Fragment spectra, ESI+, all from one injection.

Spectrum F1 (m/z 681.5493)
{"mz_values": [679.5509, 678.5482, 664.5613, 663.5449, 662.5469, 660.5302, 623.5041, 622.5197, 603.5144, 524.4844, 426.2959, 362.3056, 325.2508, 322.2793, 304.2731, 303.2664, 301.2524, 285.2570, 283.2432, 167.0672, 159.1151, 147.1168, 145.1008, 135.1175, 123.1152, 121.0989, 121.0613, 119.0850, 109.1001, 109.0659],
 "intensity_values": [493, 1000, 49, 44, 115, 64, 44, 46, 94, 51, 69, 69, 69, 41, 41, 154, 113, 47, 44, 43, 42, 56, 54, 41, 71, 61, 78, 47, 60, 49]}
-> Likely inorganic or metal-containing ion. Confidence 0.80. Elutes at 664 s.

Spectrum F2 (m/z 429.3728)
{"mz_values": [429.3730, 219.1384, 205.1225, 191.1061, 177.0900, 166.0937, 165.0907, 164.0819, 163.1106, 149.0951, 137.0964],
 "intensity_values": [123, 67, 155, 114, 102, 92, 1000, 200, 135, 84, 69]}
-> Ion C29H49O2+, likely [M+H]+ of C29H48O2; structure open. Class: Prenol lipids. This scan alone may not settle the call. Confidence 0.79. Elutes at 665 s.
Annotated peaks: 137.0964 C9H13O+; 165.0907 C10H13O2+; 191.1061 C12H15O2+; 205.1225 C13H17O2+; 219.1384 C14H19O2+; 429.3730 precursor
Structure candidates for C29H48O2 [M+H]+, most likely first: Cc1c(C)c2c(c(C)c1O)CCC(C)(C=CCC(C)CCCC(C)CCCC(C)C)O2 17%; Cc1c(C)c2c(c(C)c1O)CCC(C)(CCCC(C)CCCC(C)CCC1CC1C)O2 5%; C=C(C)C(CCC(C)CCCC(C)C)CCC1(C)CCc2c(C)c(O)c(C)c(C)c2O1 4%; CCCCCCCCCCCCCC=CCC1(C)CCc2c(C)c(O)c(C)c(C)c2O1 3%; not listed 71%

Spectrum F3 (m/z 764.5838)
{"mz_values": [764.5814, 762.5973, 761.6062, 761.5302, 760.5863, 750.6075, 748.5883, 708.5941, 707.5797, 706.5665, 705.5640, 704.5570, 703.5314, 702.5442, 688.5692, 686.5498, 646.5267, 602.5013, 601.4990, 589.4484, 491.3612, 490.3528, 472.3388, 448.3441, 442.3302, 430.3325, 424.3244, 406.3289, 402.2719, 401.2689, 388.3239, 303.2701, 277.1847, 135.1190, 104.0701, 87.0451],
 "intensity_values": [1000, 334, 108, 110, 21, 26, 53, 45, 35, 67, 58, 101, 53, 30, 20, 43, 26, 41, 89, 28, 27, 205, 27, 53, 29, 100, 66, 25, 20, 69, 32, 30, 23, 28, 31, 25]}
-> Fragments with one fitting formula: 104.0701 C4H10NO2+. No confident formula. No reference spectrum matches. Elutes at 665 s.

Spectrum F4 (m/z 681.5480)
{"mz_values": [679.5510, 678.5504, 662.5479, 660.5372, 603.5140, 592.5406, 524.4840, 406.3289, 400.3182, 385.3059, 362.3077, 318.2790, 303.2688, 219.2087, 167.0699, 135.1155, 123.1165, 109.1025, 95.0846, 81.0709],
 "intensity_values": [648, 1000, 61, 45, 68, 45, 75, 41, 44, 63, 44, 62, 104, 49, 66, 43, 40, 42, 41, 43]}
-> Likely inorganic or metal-containing ion. Confidence 0.80. Elutes at 666 s.

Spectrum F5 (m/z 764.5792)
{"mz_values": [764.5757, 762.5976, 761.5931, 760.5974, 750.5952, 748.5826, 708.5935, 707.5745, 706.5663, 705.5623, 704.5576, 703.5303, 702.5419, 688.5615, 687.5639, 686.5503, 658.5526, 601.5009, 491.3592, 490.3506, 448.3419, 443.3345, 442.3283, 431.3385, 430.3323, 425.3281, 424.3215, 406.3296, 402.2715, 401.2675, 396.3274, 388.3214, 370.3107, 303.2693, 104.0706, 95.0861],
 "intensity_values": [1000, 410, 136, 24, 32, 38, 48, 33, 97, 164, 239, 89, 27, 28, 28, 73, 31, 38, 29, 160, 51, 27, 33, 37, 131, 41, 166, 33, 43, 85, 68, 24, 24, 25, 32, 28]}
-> Mass differences fit C2H4O2 to 704.5576. Fragments with one fitting formula: 104.0706 C4H10NO2+, 95.0861 C7H11+. No confident formula. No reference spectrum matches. Elutes at 668 s.

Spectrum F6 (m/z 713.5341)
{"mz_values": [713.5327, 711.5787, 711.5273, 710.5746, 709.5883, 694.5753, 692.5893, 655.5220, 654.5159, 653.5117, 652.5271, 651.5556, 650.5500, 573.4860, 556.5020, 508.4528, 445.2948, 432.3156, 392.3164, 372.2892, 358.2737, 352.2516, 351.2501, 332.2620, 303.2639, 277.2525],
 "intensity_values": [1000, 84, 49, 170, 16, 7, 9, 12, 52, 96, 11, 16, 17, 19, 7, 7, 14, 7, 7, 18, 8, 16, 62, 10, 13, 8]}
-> Ion C42H74NaO7+, likely [M+Na]+ of C42H74O7; structure open. Elutes at 670 s.

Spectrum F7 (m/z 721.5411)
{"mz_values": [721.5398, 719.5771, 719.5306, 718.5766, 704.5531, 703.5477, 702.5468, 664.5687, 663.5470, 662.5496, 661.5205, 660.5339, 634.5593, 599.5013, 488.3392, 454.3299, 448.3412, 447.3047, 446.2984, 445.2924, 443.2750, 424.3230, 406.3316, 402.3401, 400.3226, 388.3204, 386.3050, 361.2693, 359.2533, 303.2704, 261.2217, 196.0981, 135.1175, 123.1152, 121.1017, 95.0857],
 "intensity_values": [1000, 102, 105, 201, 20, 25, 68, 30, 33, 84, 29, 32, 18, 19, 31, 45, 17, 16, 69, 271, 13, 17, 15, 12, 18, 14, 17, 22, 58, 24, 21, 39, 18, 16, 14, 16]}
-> Mass differences fit C2H4O2 to 661.5205. Fragments with one fitting formula: 95.0857 C7H11+. No confident formula. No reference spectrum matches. Elutes at 672 s.

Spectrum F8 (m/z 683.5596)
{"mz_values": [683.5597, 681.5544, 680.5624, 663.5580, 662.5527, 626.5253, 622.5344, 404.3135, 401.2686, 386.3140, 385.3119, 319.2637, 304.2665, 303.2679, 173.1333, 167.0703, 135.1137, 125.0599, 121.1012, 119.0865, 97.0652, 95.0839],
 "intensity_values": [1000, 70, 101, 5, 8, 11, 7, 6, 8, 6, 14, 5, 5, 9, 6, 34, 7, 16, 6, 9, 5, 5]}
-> Likely inorganic or metal-containing ion. Confidence 0.80. Elutes at 673 s.

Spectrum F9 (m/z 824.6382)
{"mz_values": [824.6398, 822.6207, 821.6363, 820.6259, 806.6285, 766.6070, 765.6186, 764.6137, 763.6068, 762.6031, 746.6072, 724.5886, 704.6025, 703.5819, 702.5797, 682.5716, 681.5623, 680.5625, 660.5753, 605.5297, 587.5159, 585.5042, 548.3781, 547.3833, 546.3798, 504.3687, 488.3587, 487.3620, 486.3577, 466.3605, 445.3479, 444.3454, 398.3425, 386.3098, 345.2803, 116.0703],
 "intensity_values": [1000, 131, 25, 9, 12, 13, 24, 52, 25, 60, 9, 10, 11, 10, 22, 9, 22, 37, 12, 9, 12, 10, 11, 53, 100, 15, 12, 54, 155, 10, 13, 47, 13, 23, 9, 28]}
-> Fragments with one fitting formula: 116.0703 C5H10NO2+. No confident formula. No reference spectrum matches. Elutes at 674 s.

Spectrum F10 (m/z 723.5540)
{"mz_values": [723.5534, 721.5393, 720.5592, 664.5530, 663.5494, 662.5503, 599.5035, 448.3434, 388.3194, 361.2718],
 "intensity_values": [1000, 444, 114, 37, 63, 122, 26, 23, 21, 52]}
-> Tentative composition C44H76NaO6+. Elutes at 675 s.

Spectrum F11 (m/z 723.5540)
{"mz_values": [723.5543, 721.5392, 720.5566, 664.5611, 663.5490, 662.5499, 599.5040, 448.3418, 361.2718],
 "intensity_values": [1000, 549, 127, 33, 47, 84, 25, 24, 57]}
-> Tentative composition C44H76NaO6+. Elutes at 677 s.

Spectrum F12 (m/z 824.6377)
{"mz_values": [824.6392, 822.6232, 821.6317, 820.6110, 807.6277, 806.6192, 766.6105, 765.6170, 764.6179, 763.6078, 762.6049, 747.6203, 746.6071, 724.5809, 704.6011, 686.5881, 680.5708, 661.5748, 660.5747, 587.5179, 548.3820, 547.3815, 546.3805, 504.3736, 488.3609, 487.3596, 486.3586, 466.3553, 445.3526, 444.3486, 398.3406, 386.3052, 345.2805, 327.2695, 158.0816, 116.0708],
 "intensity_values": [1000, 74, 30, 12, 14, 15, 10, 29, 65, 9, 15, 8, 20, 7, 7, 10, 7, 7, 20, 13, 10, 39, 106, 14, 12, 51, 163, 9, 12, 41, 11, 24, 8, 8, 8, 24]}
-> Mass differences fit C2H4O2 to 764.6179. Fragments with one fitting formula: 116.0708 C5H10NO2+. No confident formula. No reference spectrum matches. Elutes at 678 s.

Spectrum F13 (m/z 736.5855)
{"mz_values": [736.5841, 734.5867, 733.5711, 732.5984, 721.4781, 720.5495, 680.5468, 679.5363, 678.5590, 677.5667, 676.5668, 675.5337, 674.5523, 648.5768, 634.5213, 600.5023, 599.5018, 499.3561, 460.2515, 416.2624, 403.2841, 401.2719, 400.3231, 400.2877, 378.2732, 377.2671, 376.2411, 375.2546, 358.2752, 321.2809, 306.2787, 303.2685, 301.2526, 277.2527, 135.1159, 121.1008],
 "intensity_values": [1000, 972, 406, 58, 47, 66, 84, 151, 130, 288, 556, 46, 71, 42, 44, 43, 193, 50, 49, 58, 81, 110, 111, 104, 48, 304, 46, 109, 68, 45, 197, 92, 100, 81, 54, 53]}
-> Mass differences fit C2H4O2 to 676.5668. No confident formula. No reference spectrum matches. Elutes at 679 s.

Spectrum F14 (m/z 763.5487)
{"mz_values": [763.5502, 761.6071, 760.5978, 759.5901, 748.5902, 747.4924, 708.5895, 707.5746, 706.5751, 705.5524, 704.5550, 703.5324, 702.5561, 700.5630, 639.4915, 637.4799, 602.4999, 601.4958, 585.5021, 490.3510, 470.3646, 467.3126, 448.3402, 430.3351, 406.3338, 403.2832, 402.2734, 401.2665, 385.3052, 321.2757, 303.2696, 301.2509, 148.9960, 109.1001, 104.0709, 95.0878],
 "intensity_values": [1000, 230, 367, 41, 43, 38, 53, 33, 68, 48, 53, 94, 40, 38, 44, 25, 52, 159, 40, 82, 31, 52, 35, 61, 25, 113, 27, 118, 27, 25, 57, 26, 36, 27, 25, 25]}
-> Mass differences fit C6H10O5 to 601.4958. Fragments with one fitting formula: 104.0709 C4H10NO2+. No confident formula. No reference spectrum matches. Elutes at 681 s.

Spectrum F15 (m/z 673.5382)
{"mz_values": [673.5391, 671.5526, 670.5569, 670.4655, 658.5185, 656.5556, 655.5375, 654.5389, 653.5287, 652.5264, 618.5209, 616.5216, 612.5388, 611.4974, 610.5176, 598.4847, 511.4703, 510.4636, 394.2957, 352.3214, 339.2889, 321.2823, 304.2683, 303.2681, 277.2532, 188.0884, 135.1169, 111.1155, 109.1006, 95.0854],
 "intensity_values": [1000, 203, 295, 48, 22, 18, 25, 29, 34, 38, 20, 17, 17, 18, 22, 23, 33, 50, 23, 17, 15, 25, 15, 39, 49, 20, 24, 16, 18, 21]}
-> Fragments with one fitting formula: 95.0854 C7H11+. No confident formula. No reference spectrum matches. Elutes at 684 s.

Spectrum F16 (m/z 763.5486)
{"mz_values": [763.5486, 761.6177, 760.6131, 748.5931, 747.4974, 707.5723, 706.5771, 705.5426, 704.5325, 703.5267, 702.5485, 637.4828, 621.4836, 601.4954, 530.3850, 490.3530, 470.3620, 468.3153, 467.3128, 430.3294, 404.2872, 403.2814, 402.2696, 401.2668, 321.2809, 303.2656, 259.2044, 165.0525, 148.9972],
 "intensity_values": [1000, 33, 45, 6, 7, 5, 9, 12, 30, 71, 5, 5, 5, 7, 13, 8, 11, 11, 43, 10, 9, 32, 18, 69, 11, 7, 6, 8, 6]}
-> Tentative composition C46H76NaO7+. Confidence 0.51. Elutes at 685 s.
Annotated peaks: 165.0525 C7H10NaO3+; 259.2044 C16H28NaO+; 303.2656 C19H36NaO+; 401.2668 C23H38NaO4+; 403.2814 C23H40NaO4+; 467.3128 C28H44NaO4+; 601.4954 C40H66NaO2+ loss of C6H10O5; 703.5267 C44H72NaO5+ loss of C2H4O2; 705.5426 C44H74NaO5+ loss of C2H2O2; 763.5486 precursor

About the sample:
Source given for the study: food metagenome
Mass spectrometer: maXis
Material: avocado
Method: dilution 1x
Data set: GFOP - subsets - Qemistree
Keywords: food, global foodomics
Repository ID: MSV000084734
